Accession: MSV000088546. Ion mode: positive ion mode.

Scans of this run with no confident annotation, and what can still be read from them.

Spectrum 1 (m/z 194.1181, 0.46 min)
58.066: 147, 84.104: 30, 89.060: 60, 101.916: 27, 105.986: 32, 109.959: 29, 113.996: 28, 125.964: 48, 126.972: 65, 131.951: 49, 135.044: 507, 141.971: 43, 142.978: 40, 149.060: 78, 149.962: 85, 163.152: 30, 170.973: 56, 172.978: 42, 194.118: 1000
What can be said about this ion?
Best ion formula, uncertain: C11H16NO2+.
Peaks: 58.066 C3H8N+ (loss of C8H8O2) | 135.044 C8H7O2+ (loss of C3H9N) | 149.060 C9H9O2+ (loss of C2H7N) | 194.118 precursor
Candidates for C11H16NO2 [M]+, with the chance of each: (3-carboxyphenyl)methyl-trimethylazanium, C[N+](C)(C)Cc1cccc(C(=O)O)c1 47% | (4-carboxyphenyl)methyl-trimethylazanium, C[N+](C)(C)Cc1ccc(C(=O)O)cc1 5% | none of these 48%

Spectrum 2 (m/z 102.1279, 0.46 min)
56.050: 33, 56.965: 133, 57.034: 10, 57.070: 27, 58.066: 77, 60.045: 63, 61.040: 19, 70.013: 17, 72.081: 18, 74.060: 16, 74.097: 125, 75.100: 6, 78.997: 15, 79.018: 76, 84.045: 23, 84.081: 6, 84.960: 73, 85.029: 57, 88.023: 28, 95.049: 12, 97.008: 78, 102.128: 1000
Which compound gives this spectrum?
Composition C6H16N+; not identified further. A better scan would help confirm this.

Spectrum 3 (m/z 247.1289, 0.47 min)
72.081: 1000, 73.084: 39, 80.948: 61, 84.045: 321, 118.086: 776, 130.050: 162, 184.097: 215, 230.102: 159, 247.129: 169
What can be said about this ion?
[M+H]+ of C10H18N2O5, probably gamma-glutamylvaline, CC(C)C(NC(=O)CCC(N)C(=O)O)C(=O)O. Likely class: Carboxylic acids and derivatives.
Peaks: 72.081 C4H10N+ valine immonium | 84.045 C4H6NO+ (loss of C6H13NO4) | 118.086 C5H12NO2+ (piece *NC(C(=O)O)C(C)C) | 130.050 C5H8NO3+ (piece *C(=O)CCC(N)C(=O)O) | 184.097 C9H14NO3+ (loss of CH5NO2) | 230.102 C10H16NO5+ (loss of NH3) | 247.129 precursor
Candidates for C10H18N2O5 [M+H]+, with the chance of each: gamma-glutamylvaline, CC(C)C(NC(=O)CCC(N)C(=O)O)C(=O)O 70% | 2-amino-5-[[(1S)-1-carboxybutyl]amino]-5-oxopentanoic acid, CCCC(NC(=O)CCC(N)C(=O)O)C(=O)O 4% | none of these 26%

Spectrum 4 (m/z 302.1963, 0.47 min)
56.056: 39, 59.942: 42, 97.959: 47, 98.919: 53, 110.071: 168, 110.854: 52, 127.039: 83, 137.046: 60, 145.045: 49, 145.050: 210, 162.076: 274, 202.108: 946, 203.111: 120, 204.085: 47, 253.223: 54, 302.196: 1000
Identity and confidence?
[M+H]+ of C15H27NO5; best candidate, uncertain: CC1(C)CC(O)CC(C)(C)N1CCOC(=O)CCC(=O)O. A better scan would help confirm this.
Peaks: 127.039 C6H7O3+ (loss of C9H21NO2) | 145.050 C6H9O4+ (loss of C9H19NO) | 162.076 C6H12NO4+ (loss of C9H16O) | 202.108 C9H16NO4+ (loss of C6H12O) | 302.196 precursor
Candidates for C15H27NO5 [M+H]+, with the chance of each: CC1(C)CC(O)CC(C)(C)N1CCOC(=O)CCC(=O)O 68% | none of these 32%

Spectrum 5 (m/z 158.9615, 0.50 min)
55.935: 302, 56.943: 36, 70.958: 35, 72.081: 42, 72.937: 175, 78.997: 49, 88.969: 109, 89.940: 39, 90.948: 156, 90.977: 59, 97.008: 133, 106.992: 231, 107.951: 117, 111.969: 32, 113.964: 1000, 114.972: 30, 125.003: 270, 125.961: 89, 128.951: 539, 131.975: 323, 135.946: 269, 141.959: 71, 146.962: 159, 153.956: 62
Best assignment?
Reads as inorganic or metal-containing ion.

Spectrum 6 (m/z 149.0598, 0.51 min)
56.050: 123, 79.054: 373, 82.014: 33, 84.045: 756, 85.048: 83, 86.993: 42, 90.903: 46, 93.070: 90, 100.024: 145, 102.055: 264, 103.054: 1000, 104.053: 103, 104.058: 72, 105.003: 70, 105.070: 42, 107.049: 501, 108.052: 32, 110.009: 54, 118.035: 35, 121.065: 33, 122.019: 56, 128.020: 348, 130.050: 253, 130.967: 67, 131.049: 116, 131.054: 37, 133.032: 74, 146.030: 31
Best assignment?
Likely formula C9H8O2 ([M+H]+, ion C9H9O2+). Some main peaks are unassigned, so the spectrum may be mixed.

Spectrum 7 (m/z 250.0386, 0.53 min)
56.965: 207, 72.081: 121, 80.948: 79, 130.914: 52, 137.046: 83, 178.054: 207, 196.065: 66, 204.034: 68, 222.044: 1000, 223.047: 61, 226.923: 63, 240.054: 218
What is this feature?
Likely calcium adduct ion: CaC10H12NO4+.

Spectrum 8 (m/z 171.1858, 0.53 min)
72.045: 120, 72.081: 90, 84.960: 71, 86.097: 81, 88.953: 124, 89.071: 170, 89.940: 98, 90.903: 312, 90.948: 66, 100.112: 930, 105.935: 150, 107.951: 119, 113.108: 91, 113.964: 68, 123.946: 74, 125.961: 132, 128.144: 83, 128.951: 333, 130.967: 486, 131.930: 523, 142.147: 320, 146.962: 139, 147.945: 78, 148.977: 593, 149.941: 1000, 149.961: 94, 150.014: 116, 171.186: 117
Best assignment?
Likely formula C10H22N2 ([M+H]+, ion C10H23N2+). Some main peaks are unassigned, so the spectrum may be mixed.
